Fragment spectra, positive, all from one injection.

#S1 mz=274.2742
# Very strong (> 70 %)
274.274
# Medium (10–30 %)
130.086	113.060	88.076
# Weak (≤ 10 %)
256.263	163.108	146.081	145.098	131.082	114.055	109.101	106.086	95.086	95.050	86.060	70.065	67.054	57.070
Ion formula C16H36NO2+; adduct and structure open. Eluted at 8.6 min.

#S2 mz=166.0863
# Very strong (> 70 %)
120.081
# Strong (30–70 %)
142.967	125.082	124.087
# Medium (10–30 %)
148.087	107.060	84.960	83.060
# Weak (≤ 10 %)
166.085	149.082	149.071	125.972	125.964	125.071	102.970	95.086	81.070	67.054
Likely Phenylalanine, NC(Cc1ccccc1)C(=O)O (C9H11NO2, [M+H]+). Eluted at 8.4 min.

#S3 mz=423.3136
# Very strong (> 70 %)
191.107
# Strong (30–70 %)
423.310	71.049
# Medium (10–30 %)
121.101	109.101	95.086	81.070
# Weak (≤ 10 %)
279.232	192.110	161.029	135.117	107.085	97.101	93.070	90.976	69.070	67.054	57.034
Small ions: 135.117 C10H15+, 121.101 C9H13+, 109.101 C8H13+, 107.085 C8H11+, 97.101 C7H13+, 95.086 C7H11+, 93.070 C7H9+, 81.070 C6H9+, 71.049 C4H7O+, 69.070 C5H9+, 67.054 C5H7+, 57.034 C3H5O+. Candidate ion formulas, none certain: C22H47O5S+ (score 0.18, explains 85%). Eluted at 8.1 min.

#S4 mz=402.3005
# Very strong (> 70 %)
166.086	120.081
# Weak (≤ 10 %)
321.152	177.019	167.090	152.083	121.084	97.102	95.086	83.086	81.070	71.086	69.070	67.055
A weak lead: FA 16:1 amide of phenylalanine, C25H39NO3, [M+H]+. Eluted at 8.3 min.
Annotated peaks: 120.081: C8H10N+; 166.086: C9H12NO2+

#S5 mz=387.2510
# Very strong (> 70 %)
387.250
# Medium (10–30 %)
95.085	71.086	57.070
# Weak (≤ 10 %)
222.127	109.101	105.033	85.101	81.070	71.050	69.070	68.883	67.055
Tentative composition C22H36NaO4+. Eluted at 8.2 min.
Annotated peaks: 57.070: C4H9+; 67.055: C5H7+; 69.070: C5H9+; 71.050: C4H7O+; 71.086: C5H11+; 81.070: C6H9+; 85.101: C6H13+; 95.085: C7H11+; 105.033: C7H5O+; 109.101: C8H13+; 387.250: C22H36NaO4+ precursor

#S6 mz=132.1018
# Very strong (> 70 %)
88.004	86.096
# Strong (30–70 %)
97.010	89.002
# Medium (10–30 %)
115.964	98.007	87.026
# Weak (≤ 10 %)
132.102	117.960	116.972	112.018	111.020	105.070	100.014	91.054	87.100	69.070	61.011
Ion C6H14NO2+, likely [M+H]+ of C6H13NO2; structure open. Much of the strong signal is not assigned to this ion. Eluted at 8.8 min.

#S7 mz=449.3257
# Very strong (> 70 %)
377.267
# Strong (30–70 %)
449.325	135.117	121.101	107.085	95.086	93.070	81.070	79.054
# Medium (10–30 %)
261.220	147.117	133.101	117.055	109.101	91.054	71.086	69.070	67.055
Tentative composition C27H45O5+. Eluted at 8.4 min.
Annotated peaks: 67.055: C5H7+; 69.070: C5H9+; 71.086: C5H11+; 79.054: C6H7+; 81.070: C6H9+; 91.054: C7H7+; 93.070: C7H9+; 95.086: C7H11+; 107.085: C8H11+; 109.101: C8H13+; 117.055: C5H9O3+; 121.101: C9H13+; 133.101: C10H13+; 135.117: C10H15+; 147.117: C11H15+; 261.220: C18H29O+; 377.267: C23H37O4+; 449.325: C27H45O5+ precursor

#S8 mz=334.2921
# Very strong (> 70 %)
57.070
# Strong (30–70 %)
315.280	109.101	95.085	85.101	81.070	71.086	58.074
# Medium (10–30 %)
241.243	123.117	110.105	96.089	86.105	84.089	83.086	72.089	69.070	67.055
Small ions: 123.117 C9H15+, 109.101 C8H13+, 95.085 C7H11+, 85.101 C6H13+, 83.086 C6H11+, 81.070 C6H9+, 71.086 C5H11+, 69.070 C5H9+, 67.055 C5H7+, 57.070 C4H9+. Eluted at 8.4 min.

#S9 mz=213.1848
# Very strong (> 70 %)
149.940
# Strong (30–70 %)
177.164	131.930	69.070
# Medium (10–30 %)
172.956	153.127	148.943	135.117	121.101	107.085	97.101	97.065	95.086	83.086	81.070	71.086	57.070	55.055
Ion formula C13H25O2+; adduct and structure open. Eluted at 8.8 min.
Annotated peaks: 55.055: C4H7+; 57.070: C4H9+; 69.070: C5H9+; 71.086: C5H11+; 81.070: C6H9+; 83.086: C6H11+; 95.086: C7H11+; 97.065: C6H9O+; 97.101: C7H13+; 107.085: C8H11+; 135.117: C10H15+; 153.127: C10H17O+; 177.164: C13H21+

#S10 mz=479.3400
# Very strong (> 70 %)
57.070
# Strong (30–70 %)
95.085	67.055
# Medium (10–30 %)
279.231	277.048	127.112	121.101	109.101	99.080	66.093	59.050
Small ions: 127.112 C8H15O+, 121.101 C9H13+, 109.101 C8H13+, 95.085 C7H11+, 67.055 C5H7+, 59.050 C3H7O+, 57.070 C4H9+. Eluted at 8.9 min.

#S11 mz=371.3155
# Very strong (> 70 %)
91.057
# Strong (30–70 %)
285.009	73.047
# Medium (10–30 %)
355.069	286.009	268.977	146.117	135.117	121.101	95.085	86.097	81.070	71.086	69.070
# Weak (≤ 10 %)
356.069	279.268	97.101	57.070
Small ions: 135.117 C10H15+, 121.101 C9H13+, 97.101 C7H13+, 95.085 C7H11+, 86.097 C5H12N+, 81.070 C6H9+, 71.086 C5H11+, 69.070 C5H9+, 57.070 C4H9+. Eluted at 8.8 min.

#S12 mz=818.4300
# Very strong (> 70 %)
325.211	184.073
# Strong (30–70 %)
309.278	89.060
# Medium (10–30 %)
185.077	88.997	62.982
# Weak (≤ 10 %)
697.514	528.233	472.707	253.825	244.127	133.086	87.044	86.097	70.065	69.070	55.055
Small ions: 133.086 C6H13O3+, 89.060 C4H9O2+, 87.044 C4H7O2+, 86.097 C5H12N+, 70.065 C4H8N+, 69.070 C5H9+. Eluted at 8.1 min.

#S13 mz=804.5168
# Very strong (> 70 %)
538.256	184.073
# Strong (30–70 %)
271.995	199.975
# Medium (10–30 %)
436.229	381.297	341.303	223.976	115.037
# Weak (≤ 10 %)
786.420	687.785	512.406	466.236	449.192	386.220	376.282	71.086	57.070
Small ions: 71.086 C5H11+, 57.070 C4H9+. Eluted at 8.9 min.

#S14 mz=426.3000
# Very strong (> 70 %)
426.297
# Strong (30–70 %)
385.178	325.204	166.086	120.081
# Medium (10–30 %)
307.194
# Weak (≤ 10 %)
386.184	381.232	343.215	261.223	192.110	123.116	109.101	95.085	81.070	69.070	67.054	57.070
Small ions: 123.116 C9H15+, 120.081 C8H10N+, 109.101 C8H13+, 95.085 C7H11+, 81.070 C6H9+, 67.054 C5H7+. Eluted at 8.2 min.

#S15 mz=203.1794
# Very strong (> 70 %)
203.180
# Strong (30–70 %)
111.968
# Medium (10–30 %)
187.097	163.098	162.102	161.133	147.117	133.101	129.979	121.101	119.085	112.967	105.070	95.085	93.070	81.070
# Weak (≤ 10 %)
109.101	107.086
Ion formula C15H23+; adduct and structure open. Eluted at 8.5 min.
Annotated peaks: 81.070: C6H9+; 93.070: C7H9+; 95.085: C7H11+; 105.070: C8H9+; 107.086: C8H11+; 109.101: C8H13+; 119.085: C9H11+; 121.101: C9H13+; 133.101: C10H13+; 147.117: C11H15+; 161.133: C12H17+; 203.180: C15H23+ precursor

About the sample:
Organism: Escherichia coli
MS platform: Q Exactive
Preparation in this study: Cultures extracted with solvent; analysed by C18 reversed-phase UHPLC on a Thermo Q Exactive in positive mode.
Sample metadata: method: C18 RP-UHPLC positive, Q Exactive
Study: cheese cultures - Jan 2018
MassIVE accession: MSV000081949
